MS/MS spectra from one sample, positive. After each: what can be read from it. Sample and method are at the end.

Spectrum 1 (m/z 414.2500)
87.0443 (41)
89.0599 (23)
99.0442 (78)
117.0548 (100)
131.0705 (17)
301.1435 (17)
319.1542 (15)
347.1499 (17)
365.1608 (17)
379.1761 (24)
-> Ranked ion formulas (unconfirmed): C21H36NO7+ 0.18. Fragments with one fitting formula: 131.0705 C6H11O3+, 117.0548 C5H9O3+, 99.0442 C5H7O2+, 89.0599 C4H9O2+, 87.0443 C4H7O2+. RT = 392 s

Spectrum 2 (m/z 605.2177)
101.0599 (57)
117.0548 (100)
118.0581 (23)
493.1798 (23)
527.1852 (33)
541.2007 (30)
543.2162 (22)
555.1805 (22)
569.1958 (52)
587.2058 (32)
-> Ranked ion formulas (unconfirmed): C23H38N2NaO15+ 0.11. Losses from the precursor: H2O to 587.2058, 2 H2O to 569.1958, CH2O2 + H2O to 541.2007. Fragments with one fitting formula: 117.0548 C5H9O3+, 101.0599 C5H9O2+. RT = 387 s

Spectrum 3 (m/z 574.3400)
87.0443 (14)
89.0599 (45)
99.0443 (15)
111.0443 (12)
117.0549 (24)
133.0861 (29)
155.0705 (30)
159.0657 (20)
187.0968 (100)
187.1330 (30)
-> Ranked ion formulas (unconfirmed): C32H48NO8+ 0.22. Fragments with one fitting formula: 159.0657 C7H11O4+, 155.0705 C8H11O3+, 133.0861 C6H13O3+, 117.0549 C5H9O3+, 111.0443 C6H7O2+, 99.0443 C5H7O2+, 89.0599 C4H9O2+, 87.0443 C4H7O2+. RT = 376 s

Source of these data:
Source given for the study: environmental samples
MS platform: Q Exactive
Study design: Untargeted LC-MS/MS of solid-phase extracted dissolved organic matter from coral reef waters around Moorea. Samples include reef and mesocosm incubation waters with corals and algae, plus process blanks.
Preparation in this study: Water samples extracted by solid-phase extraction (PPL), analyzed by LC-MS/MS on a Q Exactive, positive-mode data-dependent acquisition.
Material: reef seawater dissolved organic matter (PPL extract)
Extract: solid-phase extraction (PPL)
Setting: coral reef, Moorea
Study: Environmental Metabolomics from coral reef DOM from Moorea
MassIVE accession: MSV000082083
